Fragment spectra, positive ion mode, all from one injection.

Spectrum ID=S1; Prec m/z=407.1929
70.065   5 C4H8N+
84.044   8 C4H6NO+
98.060   8 C5H8NO+
114.055   8 C5H8NO2+
129.065   8 C5H9N2O2+
130.050   28 C5H8NO3+
134.096   100 C9H12N+
142.050   7 C6H8NO3+
146.096   18 C10H12N+
147.077   14 C5H11N2O3+
148.113   5 C10H14N+
159.076   7 C6H11N2O3+
191.128   4
261.124   6 C14H17N2O3+
262.157   6
274.819   4
//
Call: Best ion formula, uncertain: C19H27N4O6+. Another ion of the same compound would help confirm this. Estimated probability 0.67. Retention 2.6 min.

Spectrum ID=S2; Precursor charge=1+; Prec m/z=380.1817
70.065   5 C4H8N+
72.081   41 C4H10N+
74.060   4
82.948   3
84.044   3
86.060   3
88.039   3
100.076   3
102.055   3
115.983   3
120.081   100 C8H10N+
132.066   8 C5H10NO3+
134.096   83 C9H12N+
146.097   20 C10H12N+
148.112   6 C10H14N+
189.142   2
192.956   3
212.089   3
216.103   3
219.150   24 C13H19N2O+
249.124   5 C13H17N2O3+
261.124   6 C14H17N2O3+
281.115   6
//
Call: Likely formula C18H25N3O6 ([M+H]+, ion C18H26N3O6+). A better scan would help confirm this. Estimated probability 0.75. Retention 2.6 min.
Candidates for C18H25N3O6 [M+H]+, with the chance of each: Phe-Val-Asp, CC(C)C(NC(=O)C(N)Cc1ccccc1)C(=O)NC(CC(=O)O)C(=O)O (15%); Val-Phe-Asp, CC(C)C(N)C(=O)NC(Cc1ccccc1)C(=O)NC(CC(=O)O)C(=O)O (7%); Val-Asp-Phe, CC(C)C(N)C(=O)NC(CC(=O)O)C(=O)NC(Cc1ccccc1)C(=O)O (5%); Phe-Asp-Val, CC(C)C(NC(=O)C(CC(=O)O)NC(=O)C(N)Cc1ccccc1)C(=O)O (5%); something else (68%)

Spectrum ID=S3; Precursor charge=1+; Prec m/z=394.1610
70.065   5 C4H8N+
72.081   10 C4H10N+
120.081   19 C8H10N+
134.096   100 C9H12N+
141.154   3
146.096   21 C10H12N+
148.112   7 C10H14N+
219.150   7 C13H19N2O+
248.092   4
249.124   5 C13H17N2O3+
261.124   8
387.731   3
//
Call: Best ion formula, uncertain: C18H24N3O7+. Another ion of the same compound would help confirm this. Estimated probability 0.50. Retention 2.6 min.

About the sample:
Organism: Amycolatopsis japonicum
Acquired on: Orbitrap ID-X
Preparation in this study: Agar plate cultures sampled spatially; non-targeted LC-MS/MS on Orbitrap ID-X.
Sample: setting: agar plate
Project: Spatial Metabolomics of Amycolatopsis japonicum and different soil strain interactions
Keywords: Amycolatopsis japonicum, Soil bacteria, Metabolic interaction
